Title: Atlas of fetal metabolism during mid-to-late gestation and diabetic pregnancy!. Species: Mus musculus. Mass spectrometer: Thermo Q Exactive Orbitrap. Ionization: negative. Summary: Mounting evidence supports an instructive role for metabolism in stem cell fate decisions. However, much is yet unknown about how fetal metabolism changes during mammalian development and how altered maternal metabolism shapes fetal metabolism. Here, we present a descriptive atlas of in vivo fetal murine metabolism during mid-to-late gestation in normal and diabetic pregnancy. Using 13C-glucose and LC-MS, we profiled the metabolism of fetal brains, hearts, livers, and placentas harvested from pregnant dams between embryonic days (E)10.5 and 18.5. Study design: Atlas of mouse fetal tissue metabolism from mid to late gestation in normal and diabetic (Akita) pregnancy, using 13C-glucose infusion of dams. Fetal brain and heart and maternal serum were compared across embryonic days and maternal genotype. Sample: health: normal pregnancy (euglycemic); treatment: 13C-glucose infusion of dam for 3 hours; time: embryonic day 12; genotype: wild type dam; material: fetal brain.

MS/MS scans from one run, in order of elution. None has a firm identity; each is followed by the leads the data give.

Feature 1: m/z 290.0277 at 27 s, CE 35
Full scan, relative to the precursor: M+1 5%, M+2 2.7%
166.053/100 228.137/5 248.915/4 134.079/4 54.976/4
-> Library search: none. Candidate ion formulas, none certain: C13H13BrN3-, score 0.09.

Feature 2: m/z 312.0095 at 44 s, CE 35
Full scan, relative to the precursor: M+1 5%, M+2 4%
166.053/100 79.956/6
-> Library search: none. Candidate ion formulas, none certain: C11H10N3O4S2-, score 0.16.

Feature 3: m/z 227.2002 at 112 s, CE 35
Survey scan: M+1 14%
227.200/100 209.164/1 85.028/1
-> Tentative composition C14H27O2-. This scan alone may not settle the call.

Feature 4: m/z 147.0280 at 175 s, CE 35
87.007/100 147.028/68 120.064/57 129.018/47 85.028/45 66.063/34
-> Ion formula C5H7O5-; adduct and structure open. This scan alone may not settle the call. The spectrum may be mixed.

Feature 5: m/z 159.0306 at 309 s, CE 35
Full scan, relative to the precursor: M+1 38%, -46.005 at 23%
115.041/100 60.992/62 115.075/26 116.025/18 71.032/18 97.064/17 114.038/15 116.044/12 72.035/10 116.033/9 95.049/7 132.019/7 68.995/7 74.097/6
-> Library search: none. Formula: undetermined. Mass differences fit HNCO to 116.025, CO2 to 115.041. Fragments with one fitting formula: 115.041 C5H7O3-.

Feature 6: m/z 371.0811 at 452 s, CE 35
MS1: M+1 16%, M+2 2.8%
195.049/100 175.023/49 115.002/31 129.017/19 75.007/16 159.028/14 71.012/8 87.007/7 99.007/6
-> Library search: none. Candidate ion formulas, none certain: C17H15N4O4S-, score 0.48. Mass differences fit C6H8O6 to 195.049.

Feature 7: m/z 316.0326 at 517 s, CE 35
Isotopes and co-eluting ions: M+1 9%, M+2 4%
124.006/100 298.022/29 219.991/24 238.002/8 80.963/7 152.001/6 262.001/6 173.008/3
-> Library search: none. Candidate ion formulas, none certain: C11H11ClN3O6-, score 0.40. Mass differences fit H2O to 298.022.

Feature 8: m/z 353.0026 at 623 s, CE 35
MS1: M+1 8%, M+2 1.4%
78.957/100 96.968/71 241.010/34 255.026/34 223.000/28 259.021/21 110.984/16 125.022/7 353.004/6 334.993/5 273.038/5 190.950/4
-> C7H15O12P2-; most likely C7H16O12P2 as [M-H]-. No structure assigned. Some main peaks are unassigned, so the spectrum may be mixed.

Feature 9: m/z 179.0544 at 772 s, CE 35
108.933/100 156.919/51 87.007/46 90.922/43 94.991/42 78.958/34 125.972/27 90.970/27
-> Tentative composition C6H11O6-. This scan alone may not settle the call. Some main peaks are unassigned, so the spectrum may be mixed. The spectrum may be mixed.

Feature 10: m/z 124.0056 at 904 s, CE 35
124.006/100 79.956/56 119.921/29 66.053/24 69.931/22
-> Likely inorganic or metal-containing ion. The spectrum may be mixed.

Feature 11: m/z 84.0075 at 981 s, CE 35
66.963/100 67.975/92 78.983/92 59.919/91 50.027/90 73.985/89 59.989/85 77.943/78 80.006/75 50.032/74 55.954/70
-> Likely inorganic or metal-containing ion.

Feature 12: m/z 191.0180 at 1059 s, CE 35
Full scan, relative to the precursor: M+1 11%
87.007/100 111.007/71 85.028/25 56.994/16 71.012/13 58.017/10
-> Ion formula C6H7O7-; adduct and structure open. This scan alone may not settle the call. Some main peaks are unassigned, so the spectrum may be mixed.

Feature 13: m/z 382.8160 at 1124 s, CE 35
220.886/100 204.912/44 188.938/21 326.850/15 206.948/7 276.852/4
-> Likely inorganic or metal-containing ion.

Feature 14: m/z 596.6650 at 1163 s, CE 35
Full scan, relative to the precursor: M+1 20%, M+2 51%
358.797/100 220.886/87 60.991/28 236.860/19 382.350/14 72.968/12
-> Likely inorganic or metal-containing ion.

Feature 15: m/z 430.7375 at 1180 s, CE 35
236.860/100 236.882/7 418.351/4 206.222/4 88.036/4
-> Likely inorganic or metal-containing ion.

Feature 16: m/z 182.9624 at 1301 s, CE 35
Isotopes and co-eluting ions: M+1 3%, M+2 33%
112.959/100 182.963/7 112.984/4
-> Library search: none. Candidate ion formulas, none certain: C3H4ClN2O3S-, score 0.15.
